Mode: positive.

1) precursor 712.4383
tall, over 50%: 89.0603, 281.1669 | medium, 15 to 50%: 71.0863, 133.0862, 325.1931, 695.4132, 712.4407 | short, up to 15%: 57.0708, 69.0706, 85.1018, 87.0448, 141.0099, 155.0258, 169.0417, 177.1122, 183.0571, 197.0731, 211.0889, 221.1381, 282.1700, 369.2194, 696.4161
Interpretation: Mass differences fit NH3 to 695.4132. By mass alone: 89.0603 C4H9O2+, 87.0448 C4H7O2+, 85.1018 C6H13+, 71.0863 C5H11+, 57.0708 C4H9+. Possible markers: 89.0603 (polyethylene glycol unit). Ranked ion formulas (unconfirmed): C34H67NO12P+ (score 0.40, explains 100%). RT 202 s.

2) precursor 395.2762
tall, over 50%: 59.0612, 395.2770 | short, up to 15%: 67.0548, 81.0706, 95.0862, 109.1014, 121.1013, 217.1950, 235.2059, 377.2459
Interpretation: Ion formula C21H40NaO5+; adduct and structure open. This ion alone may not settle the call. RT 202 s.

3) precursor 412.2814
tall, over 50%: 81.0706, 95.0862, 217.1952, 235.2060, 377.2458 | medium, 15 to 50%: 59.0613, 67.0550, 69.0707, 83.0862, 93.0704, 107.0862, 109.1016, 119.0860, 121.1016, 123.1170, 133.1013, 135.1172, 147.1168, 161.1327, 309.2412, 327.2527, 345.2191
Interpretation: Mass differences fit H2O + NH3 to 377.2458. Ranked ion formulas (unconfirmed): C21H38N3O5+ (score 0.68, explains 100%). The first would be C21H37N3O5 as [M+H]+. If C21H38N3O5+: assigned ions: 377.2458 C21H33N2O4+, 345.2191 C20H29N2O3+, 309.2412 C14H33N2O5+, 235.2060 C16H27O+, 217.1952 C16H25+, 161.1327 C12H17+, 147.1168 C11H15+, 135.1172 C10H15+, 133.1013 C10H13+, 123.1170 C9H15+, 121.1016 C9H13+, 119.0860 C9H11+, 109.1016 C8H13+, 107.0862 C8H11+, 95.0862 C7H11+, 93.0704 C7H9+, 83.0862 C6H11+, 81.0706 C6H9+, 69.0707 C5H9+, 67.0550 C5H7+, 59.0613 C2H7N2+. RT 202 s.

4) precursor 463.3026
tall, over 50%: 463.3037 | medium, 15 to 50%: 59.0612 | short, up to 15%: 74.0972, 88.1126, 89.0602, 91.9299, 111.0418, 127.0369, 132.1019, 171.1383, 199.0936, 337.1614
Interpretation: Ion formula C25H44NaO6+; adduct and structure open. This ion alone may not settle the call. RT 203 s.

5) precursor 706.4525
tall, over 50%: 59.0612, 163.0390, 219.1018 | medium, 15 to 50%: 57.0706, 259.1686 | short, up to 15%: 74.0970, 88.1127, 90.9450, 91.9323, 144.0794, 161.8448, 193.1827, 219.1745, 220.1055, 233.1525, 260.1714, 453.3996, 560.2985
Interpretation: By mass alone: 59.0612 C2H7N2+, 57.0706 C4H9+. RT 203 s.

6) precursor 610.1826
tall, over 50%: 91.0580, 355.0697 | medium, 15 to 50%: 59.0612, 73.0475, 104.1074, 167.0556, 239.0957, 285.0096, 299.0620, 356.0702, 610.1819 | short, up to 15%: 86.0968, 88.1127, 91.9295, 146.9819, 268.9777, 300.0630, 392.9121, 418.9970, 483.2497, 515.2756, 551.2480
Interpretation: Likely siloxane background ion. (p = 0.95). RT 203 s.

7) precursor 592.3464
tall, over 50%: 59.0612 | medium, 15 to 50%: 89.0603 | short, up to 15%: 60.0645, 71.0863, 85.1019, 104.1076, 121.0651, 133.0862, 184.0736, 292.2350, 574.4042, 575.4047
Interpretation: By mass alone: 89.0603 C4H9O2+, 71.0863 C5H11+, 59.0612 C2H7N2+. Possible markers: 89.0603 (polyethylene glycol unit). RT 203 s.

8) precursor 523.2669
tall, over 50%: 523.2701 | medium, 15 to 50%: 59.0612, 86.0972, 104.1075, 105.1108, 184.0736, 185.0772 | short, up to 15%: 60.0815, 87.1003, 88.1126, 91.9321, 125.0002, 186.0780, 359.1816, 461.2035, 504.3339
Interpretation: By mass alone: 104.1075 C5H14NO+, 88.1126 C5H14N+, 86.0972 C5H12N+, 59.0612 C2H7N2+. Possible markers: 104.1075 (choline). RT 204 s.

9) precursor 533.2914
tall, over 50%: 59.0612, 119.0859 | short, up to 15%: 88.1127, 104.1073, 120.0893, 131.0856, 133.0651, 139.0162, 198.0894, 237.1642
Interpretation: By mass alone: 119.0859 C9H11+, 104.1073 C5H14NO+, 88.1127 C5H14N+, 59.0612 C2H7N2+. RT 204 s.

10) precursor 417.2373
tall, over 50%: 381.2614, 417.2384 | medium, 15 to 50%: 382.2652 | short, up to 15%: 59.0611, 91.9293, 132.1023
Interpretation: Mass differences fit HCl to 381.2614. By mass alone: 59.0611 C2H7N2+. RT 206 s.

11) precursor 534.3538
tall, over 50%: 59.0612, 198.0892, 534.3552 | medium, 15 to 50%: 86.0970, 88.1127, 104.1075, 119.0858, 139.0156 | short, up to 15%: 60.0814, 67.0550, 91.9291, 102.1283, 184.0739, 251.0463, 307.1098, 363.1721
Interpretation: Tentative composition C27H53NO7P+. Likely class: Glycerophospholipids. (p = 0.61). RT 207 s.
Peak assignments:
m/z 60.0814 C3H10N+
m/z 86.0970 C5H12N+
m/z 88.1127 C5H14N+
m/z 102.1283 C6H16N+
m/z 104.1075 C5H14NO+
m/z 119.0858 C9H11+
m/z 139.0156 C3H8O4P+
m/z 198.0892 C6H17NO4P+
m/z 251.0463 C12H12O4P+
m/z 534.3552 C27H53NO7P+ (precursor)

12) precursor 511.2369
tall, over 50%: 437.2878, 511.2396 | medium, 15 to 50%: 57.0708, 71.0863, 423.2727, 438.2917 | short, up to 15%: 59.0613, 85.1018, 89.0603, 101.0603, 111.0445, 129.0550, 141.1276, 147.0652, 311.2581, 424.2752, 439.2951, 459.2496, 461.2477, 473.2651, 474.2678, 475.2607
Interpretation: Mass differences fit HCl to 475.2607. By mass alone: 85.1018 C6H13+, 71.0863 C5H11+, 59.0613 C2H7N2+, 57.0708 C4H9+. RT 207 s.

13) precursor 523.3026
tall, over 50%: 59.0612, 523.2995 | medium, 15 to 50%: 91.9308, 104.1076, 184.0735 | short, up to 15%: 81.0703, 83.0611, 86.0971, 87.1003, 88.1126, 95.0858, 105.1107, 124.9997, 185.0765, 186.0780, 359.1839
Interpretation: By mass alone: 104.1076 C5H14NO+, 88.1126 C5H14N+, 86.0971 C5H12N+, 59.0612 C2H7N2+. Possible markers: 104.1076 (choline). RT 208 s.

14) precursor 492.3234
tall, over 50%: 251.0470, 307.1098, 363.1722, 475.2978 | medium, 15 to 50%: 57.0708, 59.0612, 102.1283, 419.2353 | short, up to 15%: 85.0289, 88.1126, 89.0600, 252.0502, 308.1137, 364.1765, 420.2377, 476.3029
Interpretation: Tentatively bis(2,4-ditert-butylphenyl) hydrogen phosphate, CC(C)(C)c1ccc(OP(=O)(O)Oc2ccc(C(C)(C)C)cc2C(C)(C)C)c(C(C)(C)C)c1 (C28H43O4P, [M+NH4]+). Likely class: Organic phosphoric acids and derivatives. (p = 0.62). RT 210 s.
Peak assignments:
m/z 57.0708 C4H9+
m/z 251.0470 C12H12O4P+
m/z 307.1098 C16H20O4P+
m/z 363.1722 C20H28O4P+
m/z 419.2353 C24H36O4P+ loss of C4H11N
m/z 475.2978 C28H44O4P+ loss of NH3
Candidates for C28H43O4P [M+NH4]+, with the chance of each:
bis(2,4-ditert-butylphenyl) hydrogen phosphate, CC(C)(C)c1ccc(OP(=O)(O)Oc2ccc(C(C)(C)C)cc2C(C)(C)C)c(C(C)(C)C)c1 62%
bis(2,6-ditert-butylphenyl) hydrogen phosphate, CC(C)(C)c1cccc(C(C)(C)C)c1OP(=O)(O)Oc1c(C(C)(C)C)cccc1C(C)(C)C 4%
bis(3,5-ditert-butylphenyl) hydrogen phosphate, CC(C)(C)c1cc(OP(=O)(O)Oc2cc(C(C)(C)C)cc(C(C)(C)C)c2)cc(C(C)(C)C)c1 3%
none of these 31%

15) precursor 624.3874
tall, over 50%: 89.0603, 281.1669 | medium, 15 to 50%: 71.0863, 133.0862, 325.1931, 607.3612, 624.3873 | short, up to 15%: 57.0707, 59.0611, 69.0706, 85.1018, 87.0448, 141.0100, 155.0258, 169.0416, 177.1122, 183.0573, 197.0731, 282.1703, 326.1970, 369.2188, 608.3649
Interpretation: Mass differences fit NH3 to 607.3612. Ranked ion formulas (unconfirmed): C30H59NO10P+ (score 0.54, explains 96%); C32H54N3O9+ (score 0.20, explains 93%). If C30H59NO10P+: main product ions: 607.3612 C30H56O10P+, 325.1931 C18H30O3P+, 177.1122 C8H17O4+, 133.0862 C6H13O3+, 89.0603 C4H9O2+, 87.0448 C4H7O2+, 85.1018 C6H13+, 71.0863 C5H11+, 69.0706 C5H9+, 57.0707 C4H9+. RT 210 s.

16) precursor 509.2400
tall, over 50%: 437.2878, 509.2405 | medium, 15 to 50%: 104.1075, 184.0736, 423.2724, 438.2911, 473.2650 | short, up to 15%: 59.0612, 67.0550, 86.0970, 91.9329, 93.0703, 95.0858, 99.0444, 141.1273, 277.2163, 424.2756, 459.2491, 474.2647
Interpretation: Mass differences fit HCl to 473.2650. By mass alone: 104.1075 C5H14NO+, 86.0970 C5H12N+, 59.0612 C2H7N2+. Possible markers: 104.1075 (choline). RT 210 s.

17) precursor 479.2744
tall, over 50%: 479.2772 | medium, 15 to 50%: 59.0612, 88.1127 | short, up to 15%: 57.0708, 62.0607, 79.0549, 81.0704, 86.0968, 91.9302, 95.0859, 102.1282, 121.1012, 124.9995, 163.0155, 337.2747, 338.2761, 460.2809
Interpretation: By mass alone: 95.0859 C7H11+, 88.1127 C5H14N+, 86.0968 C5H12N+, 81.0704 C6H9+, 62.0607 C2H8NO+, 59.0612 C2H7N2+. Ranked ion formulas (unconfirmed): C25H39N2O7+ (score 0.18, explains 80%). RT 211 s.

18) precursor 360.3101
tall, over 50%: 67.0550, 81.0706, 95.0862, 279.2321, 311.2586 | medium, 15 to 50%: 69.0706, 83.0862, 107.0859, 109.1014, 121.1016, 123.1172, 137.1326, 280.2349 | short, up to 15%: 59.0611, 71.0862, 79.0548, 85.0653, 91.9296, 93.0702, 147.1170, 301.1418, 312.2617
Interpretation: Tentative composition C20H42NO4+. (p = 0.56). RT 211 s.
Peak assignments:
m/z 67.0550 C5H7+
m/z 69.0706 C5H9+
m/z 71.0862 C5H11+
m/z 79.0548 C6H7+
m/z 81.0706 C6H9+
m/z 83.0862 C6H11+
m/z 85.0653 C5H9O+
m/z 93.0702 C7H9+
m/z 95.0862 C7H11+
m/z 107.0859 C8H11+
m/z 109.1014 C8H13+
m/z 121.1016 C9H13+
m/z 123.1172 C9H15+
m/z 137.1326 C10H17+
m/z 147.1170 C11H15+
m/z 279.2321 C18H31O2+ loss of C2H11NO2
m/z 311.2586 C19H35O3+ loss of CH7NO

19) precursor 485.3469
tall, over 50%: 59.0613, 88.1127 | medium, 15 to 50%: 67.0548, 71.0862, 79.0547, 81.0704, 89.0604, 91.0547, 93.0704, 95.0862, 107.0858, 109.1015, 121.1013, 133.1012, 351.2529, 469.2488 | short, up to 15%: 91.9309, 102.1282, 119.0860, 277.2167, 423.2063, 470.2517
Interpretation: Ion formula C27H49O7+; adduct and structure open. This scan alone may not settle the call. (p = 0.94). RT 211 s.
Peak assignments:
m/z 67.0548 C5H7+
m/z 71.0862 C5H11+
m/z 79.0547 C6H7+
m/z 81.0704 C6H9+
m/z 91.0547 C7H7+
m/z 93.0704 C7H9+
m/z 95.0862 C7H11+
m/z 107.0858 C8H11+
m/z 109.1015 C8H13+
m/z 119.0860 C9H11+
m/z 121.1013 C9H13+
m/z 133.1012 C10H13+
m/z 277.2167 C18H29O2+
m/z 351.2529 C21H35O4+

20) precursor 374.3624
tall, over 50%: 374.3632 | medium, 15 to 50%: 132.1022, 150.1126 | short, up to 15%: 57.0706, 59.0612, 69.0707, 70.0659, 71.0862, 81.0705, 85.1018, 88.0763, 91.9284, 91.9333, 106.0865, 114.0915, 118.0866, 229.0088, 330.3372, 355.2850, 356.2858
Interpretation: Tentatively hexadecyl-tris(2-hydroxyethyl)azanium, CCCCCCCCCCCCCCCC[N+](CCO)(CCO)CCO or a related isomer (C22H48NO3, [M]+). Likely class: Organonitrogen compounds. (p = 0.59). RT 211 s.
Peak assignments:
m/z 57.0706 C4H9+
m/z 70.0659 C4H8N+
m/z 71.0862 C5H11+
m/z 81.0705 C6H9+
m/z 85.1018 C6H13+
m/z 88.0763 C4H10NO+
m/z 106.0865 C4H12NO2+
m/z 114.0915 C6H12NO+
m/z 132.1022 C6H14NO2+
m/z 150.1126 C6H16NO3+
m/z 330.3372 C20H44NO2+ loss of C2H4O
m/z 374.3632 C22H48NO3+ (precursor)
Candidates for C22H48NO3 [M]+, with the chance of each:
hexadecyl-tris(2-hydroxyethyl)azanium, CCCCCCCCCCCCCCCC[N+](CCO)(CCO)CCO 59%
none of these 41%

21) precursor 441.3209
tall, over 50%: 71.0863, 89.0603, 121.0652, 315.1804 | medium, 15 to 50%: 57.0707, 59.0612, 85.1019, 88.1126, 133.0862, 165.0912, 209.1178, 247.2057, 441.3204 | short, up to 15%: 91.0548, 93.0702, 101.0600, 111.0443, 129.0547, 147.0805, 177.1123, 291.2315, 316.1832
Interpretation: Tentatively CCCCCCC(C)(C)c1ccc(OCCOCCOCCOCCOCCO)cc1 or a related isomer (C25H44O6, [M+H]+). Likely class: Benzene and substituted derivatives. (p = 0.51). RT 211 s.
Peak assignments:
m/z 57.0707 C4H9+
m/z 71.0863 C5H11+
m/z 85.1019 C6H13+
m/z 91.0548 C7H7+
m/z 93.0702 C7H9+
m/z 101.0600 C5H9O2+
m/z 111.0443 C6H7O2+
m/z 121.0652 C8H9O+
m/z 129.0547 C6H9O3+
m/z 147.0805 C10H11O+
m/z 165.0912 C10H13O2+
m/z 209.1178 C12H17O3+
m/z 247.2057 C17H27O+
m/z 291.2315 C19H31O2+
m/z 315.1804 C16H27O6+
m/z 441.3204 C25H45O6+ (precursor)
Candidates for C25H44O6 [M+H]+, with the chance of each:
CCCCCCC(C)(C)c1ccc(OCCOCCOCCOCCOCCO)cc1 19%
CCCCCCCCCc1ccc(OCCOCCOCCOCCOCCO)cc1 13%
none of these 68%

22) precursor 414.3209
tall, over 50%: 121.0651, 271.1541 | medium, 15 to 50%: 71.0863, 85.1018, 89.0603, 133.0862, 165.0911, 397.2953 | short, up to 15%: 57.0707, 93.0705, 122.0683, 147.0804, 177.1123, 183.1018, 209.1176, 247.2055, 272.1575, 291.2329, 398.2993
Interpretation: Likely formula C23H40O5 ([M+NH4]+, ion C23H44NO5+). (p = 0.98). RT 212 s.
Peak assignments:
m/z 57.0707 C4H9+
m/z 71.0863 C5H11+
m/z 85.1018 C6H13+
m/z 93.0705 C7H9+
m/z 121.0651 C8H9O+
m/z 147.0804 C10H11O+
m/z 165.0911 C10H13O2+
m/z 209.1176 C12H17O3+
m/z 271.1541 C14H23O5+
m/z 397.2953 C23H41O5+ loss of NH3
Candidates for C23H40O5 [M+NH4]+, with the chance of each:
CCCCCCC(C)(C)c1ccc(OCCOCCOCCOCCO)cc1 30%
none of these 70%

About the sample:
Organism or sample type: Homo sapiens
MS platform: Q-Exactive
Preparation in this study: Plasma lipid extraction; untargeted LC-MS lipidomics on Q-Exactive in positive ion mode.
Material: plasma
Clinical group: early-stage lung cancer
Method: positive mode LC-MS, Q-Exactive
Data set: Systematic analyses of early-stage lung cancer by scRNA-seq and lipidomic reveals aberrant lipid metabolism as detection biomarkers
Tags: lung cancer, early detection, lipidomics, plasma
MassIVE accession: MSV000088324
